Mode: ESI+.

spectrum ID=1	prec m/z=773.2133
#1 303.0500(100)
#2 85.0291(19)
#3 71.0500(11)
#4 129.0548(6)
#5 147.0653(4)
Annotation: Likely formula C33H40O21 ([M+H]+, ion C33H41O21+). Likely class: Flavonoids. (p = 0.97). CE 27.5.
Candidates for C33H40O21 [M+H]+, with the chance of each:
CC1OC(OC2C(Oc3c(-c4ccc(O)c(O)c4)oc4cc(OC5OC(CO)C(O)C(O)C5O)cc(O)c4c3=O)OC(CO)C(O)C2O)C(O)C(O)C1O 0.08
CC1OC(OCC2OC(Oc3c(-c4ccc(O)cc4)oc4cc(O)c(OC5OC(CO)C(O)C(O)C5O)c(O)c4c3=O)C(O)C(O)C2O)C(O)C(O)C1O 0.04
CC1OC(OCC2OC(Oc3cc(O)c4c(=O)c(OC5OC(CO)C(O)C(O)C5O)c(-c5ccc(O)c(O)c5)oc4c3)C(O)C(O)C2O)C(O)C(O)C1O 0.03
other 0.85
Fragment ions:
71.0500: C4H7O+
85.0291: C4H5O2+
129.0548: C6H9O3+
147.0653: C6H11O4+
303.0500: C15H11O7+

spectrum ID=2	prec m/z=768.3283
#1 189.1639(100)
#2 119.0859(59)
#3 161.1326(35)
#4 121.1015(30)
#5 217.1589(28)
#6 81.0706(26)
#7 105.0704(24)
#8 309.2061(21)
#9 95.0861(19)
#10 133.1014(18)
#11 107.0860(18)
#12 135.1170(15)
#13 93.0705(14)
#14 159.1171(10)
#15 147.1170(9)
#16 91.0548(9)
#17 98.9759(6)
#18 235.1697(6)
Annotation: Low-mass fragments fit 161.1326 C12H17+, 159.1171 C12H15+, 147.1170 C11H15+, 135.1170 C10H15+, 133.1014 C10H13+, 121.1015 C9H13+, 119.0859 C9H11+, 107.0860 C8H11+, 105.0704 C8H9+, 95.0861 C7H11+, 93.0705 C7H9+, 91.0548 C7H7+. CE 27.5.

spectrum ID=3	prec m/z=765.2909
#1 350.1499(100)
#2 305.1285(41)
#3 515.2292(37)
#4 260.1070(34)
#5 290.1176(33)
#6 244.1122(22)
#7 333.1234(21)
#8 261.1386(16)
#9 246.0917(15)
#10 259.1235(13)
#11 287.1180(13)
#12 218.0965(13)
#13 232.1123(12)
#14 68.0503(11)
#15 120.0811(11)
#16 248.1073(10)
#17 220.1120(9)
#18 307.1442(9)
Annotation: Low-mass fragments fit 120.0811 C8H10N+. CE 27.5.

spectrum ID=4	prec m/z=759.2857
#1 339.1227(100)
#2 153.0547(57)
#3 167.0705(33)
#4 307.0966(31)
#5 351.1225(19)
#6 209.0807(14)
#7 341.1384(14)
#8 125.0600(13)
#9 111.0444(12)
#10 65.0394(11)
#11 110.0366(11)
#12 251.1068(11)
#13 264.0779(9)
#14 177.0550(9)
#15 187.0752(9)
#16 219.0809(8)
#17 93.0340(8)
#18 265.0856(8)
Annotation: Ion formula probably C38H47O16+. (p = 0.81). CE 27.5.
Fragment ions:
65.0394: C5H5+
93.0340: C6H5O+
110.0366: C6H6O2+•
111.0444: C6H7O2+
125.0600: C7H9O2+
153.0547: C8H9O3+
167.0705: C9H11O3+
177.0550: C10H9O3+
187.0752: C12H11O2+
209.0807: C11H13O4+
219.0809: C16H11O+
251.1068: C17H15O2+
265.0856: C17H13O3+
307.0966: C19H15O4+
339.1227: C20H19O5+
341.1384: C20H21O5+
351.1225: C21H19O5+

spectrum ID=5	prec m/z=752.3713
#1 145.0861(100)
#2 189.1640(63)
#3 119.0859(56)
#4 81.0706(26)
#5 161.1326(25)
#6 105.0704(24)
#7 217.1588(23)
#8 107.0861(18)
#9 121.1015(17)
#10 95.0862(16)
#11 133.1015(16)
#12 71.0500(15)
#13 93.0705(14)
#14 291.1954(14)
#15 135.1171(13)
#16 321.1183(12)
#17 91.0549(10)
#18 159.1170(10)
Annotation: Candidate ion formulas, none certain: C34H58NO17+ (score 0.51, explains 90%). If right, neutral C34H54O17, [M+NH4]+. Assuming C34H58NO17+: peaks explained: 321.1183 C13H21O9+, 291.1954 C18H27O3+, 217.1588 C15H21O+, 189.1640 C14H21+, 161.1326 C12H17+, 159.1170 C12H15+, 145.0861 C7H13O3+, 135.1171 C10H15+, 133.1015 C10H13+, 121.1015 C9H13+, 119.0859 C9H11+, 107.0861 C8H11+, 105.0704 C8H9+, 95.0862 C7H11+, 93.0705 C7H9+, 91.0549 C7H7+, 81.0706 C6H9+, 71.0500 C4H7O+. CE 27.5.

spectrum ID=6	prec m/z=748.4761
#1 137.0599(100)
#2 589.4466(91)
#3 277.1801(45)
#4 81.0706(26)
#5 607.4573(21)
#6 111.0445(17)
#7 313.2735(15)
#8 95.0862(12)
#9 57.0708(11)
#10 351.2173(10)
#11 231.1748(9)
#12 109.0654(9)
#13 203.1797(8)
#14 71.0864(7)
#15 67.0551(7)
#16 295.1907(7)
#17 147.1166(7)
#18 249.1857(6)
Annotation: Ion formula probably C38H71NO11P+. (p = 0.52). CE 27.5.
Fragment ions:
57.0708: C4H9+
67.0551: C5H7+
71.0864: C5H11+
81.0706: C6H9+
95.0862: C7H11+
109.0654: C7H9O+
111.0445: C6H7O2+
137.0599: C8H9O2+
147.1166: C11H15+
203.1797: C15H23+
231.1748: C16H23O+
249.1857: C16H25O2+
277.1801: C17H25O3+
295.1907: C17H27O4+
313.2735: C19H37O3+
351.2173: C20H31O5+
589.4466: C36H61O6+
607.4573: C36H63O7+

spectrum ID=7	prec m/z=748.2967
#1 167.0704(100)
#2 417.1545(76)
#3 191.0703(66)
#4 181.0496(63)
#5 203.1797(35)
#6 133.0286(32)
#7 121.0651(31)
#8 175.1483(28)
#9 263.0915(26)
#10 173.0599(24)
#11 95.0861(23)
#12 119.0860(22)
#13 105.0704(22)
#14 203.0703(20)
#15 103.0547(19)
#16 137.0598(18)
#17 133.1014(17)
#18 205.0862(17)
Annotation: Candidate ion formulas, none certain: C40H46NO13+ (score 0.57, explains 96%). If right, neutral C40H45NO13, [M+H]+. Assuming C40H46NO13+: peaks explained: 417.1545 C22H25O8+, 263.0915 C14H15O5+, 205.0862 C12H13O3+, 203.1797 C15H23+, 203.0703 C12H11O3+, 191.0703 C11H11O3+, 181.0496 C9H9O4+, 175.1483 C13H19+, 173.0599 C11H9O2+, 167.0704 C9H11O3+, 137.0598 C8H9O2+, 133.1014 C10H13+, 133.0286 C8H5O2+, 121.0651 C8H9O+, 119.0860 C9H11+, 105.0704 C8H9+, 103.0547 C8H7+, 95.0861 C7H11+. CE 27.5.

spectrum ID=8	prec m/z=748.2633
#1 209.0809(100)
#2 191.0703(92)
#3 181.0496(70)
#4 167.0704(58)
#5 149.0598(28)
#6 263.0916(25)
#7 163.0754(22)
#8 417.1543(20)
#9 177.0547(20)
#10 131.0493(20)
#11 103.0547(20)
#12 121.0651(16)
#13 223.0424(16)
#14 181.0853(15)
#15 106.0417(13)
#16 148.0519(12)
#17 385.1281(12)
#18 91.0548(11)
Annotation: Low-mass fragments fit 121.0651 C8H9O+, 103.0547 C8H7+, 91.0548 C7H7+. Candidate ion formulas, none certain: C36H46NO14S+ (score 0.20, explains 96%). CE 27.5.

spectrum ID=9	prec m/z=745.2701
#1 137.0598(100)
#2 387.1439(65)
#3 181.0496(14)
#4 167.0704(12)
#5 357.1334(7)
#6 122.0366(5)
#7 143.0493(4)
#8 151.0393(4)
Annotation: Candidate ion formulas, none certain: C37H45O16+ (score 0.90, explains 98%). If right, neutral C37H44O16, [M+H]+. Assuming C37H45O16+: assigned ions: 387.1439 C21H23O7+, 357.1334 C20H21O6+, 181.0496 C9H9O4+, 167.0704 C9H11O3+, 151.0393 C8H7O3+, 143.0493 C10H7O+, 137.0598 C8H9O2+. CE 27.5.

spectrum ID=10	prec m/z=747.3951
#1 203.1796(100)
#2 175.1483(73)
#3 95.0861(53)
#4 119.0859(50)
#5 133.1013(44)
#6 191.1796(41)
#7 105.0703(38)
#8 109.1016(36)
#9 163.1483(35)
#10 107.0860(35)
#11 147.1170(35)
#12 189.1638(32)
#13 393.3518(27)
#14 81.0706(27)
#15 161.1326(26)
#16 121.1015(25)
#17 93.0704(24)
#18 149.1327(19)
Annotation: Candidate ion formulas, none certain: C40H59O13+ (score 0.68, explains 96%). If right, neutral C40H58O13, [M+H]+. Assuming C40H59O13+: assigned ions: 393.3518 C29H45+, 203.1796 C15H23+, 191.1796 C14H23+, 189.1638 C14H21+, 175.1483 C13H19+, 163.1483 C12H19+, 161.1326 C12H17+, 149.1327 C11H17+, 147.1170 C11H15+, 133.1013 C10H13+, 121.1015 C9H13+, 119.0859 C9H11+, 109.1016 C8H13+, 107.0860 C8H11+, 105.0703 C8H9+, 95.0861 C7H11+, 93.0704 C7H9+, 81.0706 C6H9+. CE 27.5.

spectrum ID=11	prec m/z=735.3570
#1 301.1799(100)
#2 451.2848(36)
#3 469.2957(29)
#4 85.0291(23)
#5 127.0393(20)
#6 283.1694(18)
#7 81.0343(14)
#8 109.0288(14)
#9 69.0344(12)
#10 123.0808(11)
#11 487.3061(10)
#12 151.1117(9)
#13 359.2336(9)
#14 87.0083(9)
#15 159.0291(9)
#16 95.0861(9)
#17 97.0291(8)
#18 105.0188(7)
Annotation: Low-mass fragments fit 159.0291 C6H7O5+, 151.1117 C10H15O+, 127.0393 C6H7O3+, 123.0808 C8H11O+, 109.0288 C6H5O2+, 105.0188 C3H5O4+, 97.0291 C5H5O2+, 95.0861 C7H11+, 87.0083 C3H3O3+, 85.0291 C4H5O2+. CE 27.5.

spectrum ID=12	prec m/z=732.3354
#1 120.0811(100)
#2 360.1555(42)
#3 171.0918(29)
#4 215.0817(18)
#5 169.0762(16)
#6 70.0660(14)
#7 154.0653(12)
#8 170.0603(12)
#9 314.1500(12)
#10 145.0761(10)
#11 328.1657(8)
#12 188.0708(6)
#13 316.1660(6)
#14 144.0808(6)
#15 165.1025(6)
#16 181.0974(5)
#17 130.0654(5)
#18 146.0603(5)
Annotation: Low-mass fragments fit 171.0918 C11H11N2+, 165.1025 C9H13N2O+, 145.0761 C9H9N2+, 144.0808 C10H10N+, 120.0811 C8H10N+. CE 27.5.

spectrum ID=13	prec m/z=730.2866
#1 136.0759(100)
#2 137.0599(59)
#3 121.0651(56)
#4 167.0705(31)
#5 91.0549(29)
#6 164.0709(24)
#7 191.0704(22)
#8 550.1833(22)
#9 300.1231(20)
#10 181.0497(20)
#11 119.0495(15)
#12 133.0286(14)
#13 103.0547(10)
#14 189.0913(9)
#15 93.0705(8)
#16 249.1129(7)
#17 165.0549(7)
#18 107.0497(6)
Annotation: Candidate ion formulas, none certain: C40H44NO12+ (score 0.57, explains 100%). If right, neutral C40H43NO12, [M+H]+. Assuming C40H44NO12+: assigned ions: 300.1231 C17H18NO4+, 249.1129 C14H17O4+, 191.0704 C11H11O3+, 189.0913 C12H13O2+, 181.0497 C9H9O4+, 167.0705 C9H11O3+, 165.0549 C9H9O3+, 164.0709 C9H10NO2+, 137.0599 C8H9O2+, 136.0759 C8H10NO+, 133.0286 C8H5O2+, 121.0651 C8H9O+, 119.0495 C8H7O+, 107.0497 C7H7O+, 103.0547 C8H7+, 93.0705 C7H9+, 91.0549 C7H7+. CE 27.5.

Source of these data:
Study organism: Bassia scoparia
Mass spectrometer: Q Exactive
Dataset: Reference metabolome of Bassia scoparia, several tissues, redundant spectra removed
